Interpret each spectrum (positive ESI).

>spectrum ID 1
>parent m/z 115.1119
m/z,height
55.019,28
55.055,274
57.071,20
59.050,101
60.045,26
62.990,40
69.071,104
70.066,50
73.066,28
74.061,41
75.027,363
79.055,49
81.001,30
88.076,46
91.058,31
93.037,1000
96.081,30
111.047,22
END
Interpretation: Likely formula C7H14O ([M+H]+, ion C7H15O+). Some main peaks are unassigned, so the spectrum may be mixed. Retention time: 283 s. Energy setting: 55.

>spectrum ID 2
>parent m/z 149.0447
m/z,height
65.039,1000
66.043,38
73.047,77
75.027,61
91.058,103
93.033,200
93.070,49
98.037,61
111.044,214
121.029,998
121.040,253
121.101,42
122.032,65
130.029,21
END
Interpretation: Low-mass fragments fit 121.040 C6H5N2O+, 111.044 C6H7O2+. The spectrum may be mixed. Retention time: 300 s. Energy setting: 55.

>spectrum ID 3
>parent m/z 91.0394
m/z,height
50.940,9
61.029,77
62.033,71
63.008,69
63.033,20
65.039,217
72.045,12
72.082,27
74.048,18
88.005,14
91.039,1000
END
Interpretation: Neutral losses: C2H4 to 63.008, CH2O to 61.029. Retention time: 317 s. Energy setting: 55.

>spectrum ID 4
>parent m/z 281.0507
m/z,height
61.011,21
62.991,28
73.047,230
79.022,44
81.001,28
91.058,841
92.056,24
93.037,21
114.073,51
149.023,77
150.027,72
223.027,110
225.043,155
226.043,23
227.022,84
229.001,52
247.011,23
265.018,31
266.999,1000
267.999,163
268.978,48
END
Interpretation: Likely siloxane background ion. Confidence 0.95. Retention time: 327 s. Energy setting: 55.

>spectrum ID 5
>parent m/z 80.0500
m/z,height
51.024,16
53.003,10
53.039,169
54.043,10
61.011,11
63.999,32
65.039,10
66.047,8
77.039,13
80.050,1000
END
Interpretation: Neutral losses: HCN to 53.039. Retention time: 331 s. Energy setting: 55.

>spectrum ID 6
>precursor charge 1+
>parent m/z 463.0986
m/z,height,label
74.007,68,C2H4NS+
74.024,109,C2H4NO2+
120.011,74,C3H6NO2S+
122.027,49,C3H8NO2S+
151.983,27,
178.078,504,
179.085,1000,
180.089,101,
END
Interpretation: Tentatively NC(CSSCC(NC(=O)OCC1c2ccccc2-c2ccccc21)C(=O)O)C(=O)O (C21H22N2O6S2, [M+H]+). Confidence 0.68. Retention time: 358 s. Energy setting: 55.
Possible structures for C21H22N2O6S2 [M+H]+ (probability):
NC(CSSCC(NC(=O)OCC1c2ccccc2-c2ccccc21)C(=O)O)C(=O)O, p=0.68
NC(CSSC(C(=O)OCC1c2ccccc2-c2ccccc21)C(N)C(=O)O)C(=O)O, p=0.15
something else, p=0.17

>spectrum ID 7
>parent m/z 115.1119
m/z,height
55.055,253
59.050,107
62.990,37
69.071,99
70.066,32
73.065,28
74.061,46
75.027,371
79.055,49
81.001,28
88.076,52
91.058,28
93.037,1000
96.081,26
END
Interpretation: Likely formula C7H14O ([M+H]+, ion C7H15O+). Some main peaks are unassigned, so the spectrum may be mixed. Retention time: 369 s. Energy setting: 55.

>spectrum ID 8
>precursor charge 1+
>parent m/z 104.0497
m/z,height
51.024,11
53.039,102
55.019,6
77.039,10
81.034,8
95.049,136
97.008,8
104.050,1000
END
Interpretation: Composition C7H6N+; not identified further. Retention time: 371 s. Energy setting: 55.

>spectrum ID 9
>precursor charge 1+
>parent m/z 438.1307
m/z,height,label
88.040,1000,C3H6NO2+
89.043,31,
98.984,137,H4O4P+
178.077,197,
179.085,519,C14H11+
180.089,49,
END
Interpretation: Tentatively O=C(NCCOP(=O)(O)OCC(O)CO)OCC1c2ccccc2-c2ccccc21 (C20H24NO8P, [M+H]+). Class: Fluorenes. Confidence 0.61. Retention time: 384 s. Energy setting: 55.
Possible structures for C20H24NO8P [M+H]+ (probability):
O=C(NCCOP(=O)(O)OCC(O)CO)OCC1c2ccccc2-c2ccccc21, p=0.61
something else, p=0.39

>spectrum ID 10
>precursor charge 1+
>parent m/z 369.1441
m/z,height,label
56.050,29,
84.045,792,C4H6NO+
85.048,22,
101.071,25,
130.050,237,C5H8NO3+
178.078,559,C14H10+•
179.085,1000,C14H11+
180.089,100,
END
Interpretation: Likely formula C20H20N2O5 ([M+H]+, ion C20H21N2O5+). Class: Carboxylic acids and derivatives. Confidence 0.88. Retention time: 398 s. Energy setting: 55.
Possible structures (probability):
Fmoc-glutamine, NC(=O)CCC(NC(=O)OCC1c2ccccc2-c2ccccc21)C(=O)O as [M+H]+, p=0.50
O=C(O)C1CCC(=O)N1C(=O)OCC1c2ccccc2-c2ccccc21 as [M+NH4]+, p=0.04
O=C1CC(C(=O)O)N(C(=O)OCC2c3ccccc3-c3ccccc32)C1 as [M+NH4]+, p=0.03
something else, p=0.43

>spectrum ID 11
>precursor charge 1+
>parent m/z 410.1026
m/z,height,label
57.991,23,
92.022,21,
142.029,43,
178.078,912,C14H10+•
179.085,1000,C14H11+
180.089,38,
END
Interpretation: Tentatively C[S+]([O-])CCC(NC(=O)OCC1c2ccccc2-c2ccccc21)C(=O)O (C20H21NO5S, [M+Na]+). Class: Fluorenes. This ion alone may not settle the call. Confidence 0.62. Retention time: 401 s. Energy setting: 55.

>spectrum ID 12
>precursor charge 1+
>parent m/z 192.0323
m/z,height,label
54.035,23,
56.050,736,C3H6N+
57.034,39,
57.054,22,
65.006,40,CH5OS+
72.009,33,
79.055,26,
82.029,202,C4H4NO+
84.045,128,C4H6NO+
85.029,46,C4H5O2+
88.076,83,C4H10NO+
100.040,375,C4H6NO2+ (loss of C2H4O2S)
105.070,210,
128.034,44,C5H6NO3+ (loss of CH4OS)
130.050,22,
165.070,1000,
END
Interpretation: Ion formula probably C6H10NO4S+. Confidence 0.64. Retention time: 403 s. Energy setting: 55.

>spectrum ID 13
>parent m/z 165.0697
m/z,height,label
56.050,500,C3H6N+
74.024,1000,C2H4NO2+ (loss of C3H9NS)
74.061,51,C3H8NO+ (loss of C2H5NOS)
75.027,143,
84.045,28,
102.055,159,C4H8NO2+ (loss of CH5NS)
149.027,64,
165.070,780,C5H13N2O2S+ (precursor)
END
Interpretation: Likely formula C5H12N2O2S ([M+H]+, ion C5H13N2O2S+). Class: Carboxylic acids and derivatives. Confidence 0.87. Retention time: 404 s. Energy setting: 55.

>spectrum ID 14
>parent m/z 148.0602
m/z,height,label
56.050,73,C3H6N+ (loss of C2H4O4)
65.039,312,
84.045,1000,C4H6NO+ (loss of CH2O2 + H2O)
85.029,29,
85.048,36,
93.034,77,
98.036,30,
102.055,104,C4H8NO2+ (loss of CH2O2)
105.033,86,
111.044,46,
121.028,349,
121.039,83,
130.029,28,
130.050,37,
END
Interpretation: [M+H]+ of C5H9NO4, probably glutamic acid, NC(CCC(=O)O)C(=O)O. Class: Carboxylic acids and derivatives. Confidence 0.88. Retention time: 430 s. Energy setting: 55.
Possible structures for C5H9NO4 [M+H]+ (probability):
glutamic acid, NC(CCC(=O)O)C(=O)O, p=0.88
something else, p=0.12

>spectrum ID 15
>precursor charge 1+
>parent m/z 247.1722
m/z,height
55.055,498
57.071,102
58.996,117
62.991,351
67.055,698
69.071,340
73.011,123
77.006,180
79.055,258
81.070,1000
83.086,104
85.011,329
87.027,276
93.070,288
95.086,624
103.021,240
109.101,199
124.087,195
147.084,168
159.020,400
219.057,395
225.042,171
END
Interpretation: Low-mass fragments fit 83.086 C6H11+. Retention time: 436 s. Energy setting: 55.

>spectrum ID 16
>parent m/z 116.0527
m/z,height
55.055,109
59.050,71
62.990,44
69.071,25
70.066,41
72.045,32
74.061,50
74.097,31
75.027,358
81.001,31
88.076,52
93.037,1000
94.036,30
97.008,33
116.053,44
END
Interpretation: Reads as aluminium adduct ion (AlC3H9N2O+). Confidence 0.74. Retention time: 447 s. Energy setting: 55.

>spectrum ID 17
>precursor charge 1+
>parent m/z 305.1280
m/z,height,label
83.061,113,C4H7N2+
178.077,728,C14H10+•
179.085,1000,C14H11+
180.089,101,
END
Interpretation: Likely formula C19H16N2O2 ([M+H]+, ion C19H17N2O2+). Confidence 0.78. Retention time: 450 s. Energy setting: 55.
Possible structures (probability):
9H-fluoren-9-ylmethyl 3-methylpyrazole-1-carboxylate, Cc1ccn(C(=O)OCC2c3ccccc3-c3ccccc32)n1 as [M+H]+, p=0.09
9H-fluoren-9-ylmethyl 4-methylpyrazole-1-carboxylate, Cc1cnn(C(=O)OCC2c3ccccc3-c3ccccc32)c1 as [M+H]+, p=0.04
9H-fluoren-9-ylmethyl 3-methylimidazol-3-ium-1-carboxylate, C[n+]1ccn(C(=O)OCC2c3ccccc3-c3ccccc32)c1 as [M]+, p=0.03
something else, p=0.84

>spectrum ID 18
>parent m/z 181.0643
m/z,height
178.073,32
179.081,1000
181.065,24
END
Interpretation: Likely formula C13H8O ([M+H]+, ion C13H9O+). Some main peaks are unassigned, so the spectrum may be mixed. The spectrum may be mixed. Retention time: 462 s. Energy setting: 55.

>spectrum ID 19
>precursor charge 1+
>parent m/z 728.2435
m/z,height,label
78.019,128,CH4NO3+
101.024,51,C4H5O3+
178.078,274,C14H10+•
179.085,1000,C14H11+
180.089,93,
END
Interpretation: Likely formula C19H17NO6 ([2M+NH4]+, ion C38H38N3O12+). Class: Fluorenes. This ion alone may not settle the call. Confidence 0.75. Retention time: 462 s. Energy setting: 55.

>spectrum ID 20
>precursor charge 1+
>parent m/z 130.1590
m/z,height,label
88.113,1000,C5H14N+ (loss of C3H6)
89.116,35,
130.159,694,C8H20N+ (precursor)
END
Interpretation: Composition C8H20N+; not identified further. Confidence 1.00. Retention time: 477 s. Energy setting: 55.

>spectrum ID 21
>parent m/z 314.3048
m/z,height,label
56.050,102,C3H6N+
57.071,445,C4H9+
58.066,255,C3H8N+
68.050,42,C4H6N+
70.066,224,C4H8N+
71.086,118,C5H11+
72.081,86,C4H10N+
85.102,61,C6H13+
86.061,836,C4H8NO+
100.076,1000,C5H10NO+
101.079,21,
104.071,25,
118.086,76,C5H12NO2+
178.078,125,
179.085,318,
296.294,588,
297.297,91,
314.305,54,C19H40NO2+ (precursor)
END
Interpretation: Likely formula C19H39NO2 ([M+H]+, ion C19H40NO2+). Confidence 0.73. Retention time: 488 s. Energy setting: 55.

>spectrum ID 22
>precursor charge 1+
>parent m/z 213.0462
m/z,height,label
53.039,133,C4H5+
55.055,22,
57.071,43,
88.076,69,
95.050,196,
105.045,39,
141.000,75,
176.062,73,
177.069,114,C14H9+ (loss of HCl)
178.077,1000,C14H10+•
179.081,108,
195.080,54,
205.076,49,
END
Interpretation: Ion formula probably C14H10Cl+. Confidence 0.62. Retention time: 498 s. Energy setting: 55.

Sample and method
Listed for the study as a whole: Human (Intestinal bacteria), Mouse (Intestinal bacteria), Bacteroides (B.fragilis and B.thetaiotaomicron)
Acquired on: Thermo Q-Exactive HF
Treatment: 13C-labelled inulin tracer
Material: microbial cells
Method: Fmoc-derivatization-LC-HRMS
Time: 24 h
Sample metadata: sample source: Human feces
Dataset: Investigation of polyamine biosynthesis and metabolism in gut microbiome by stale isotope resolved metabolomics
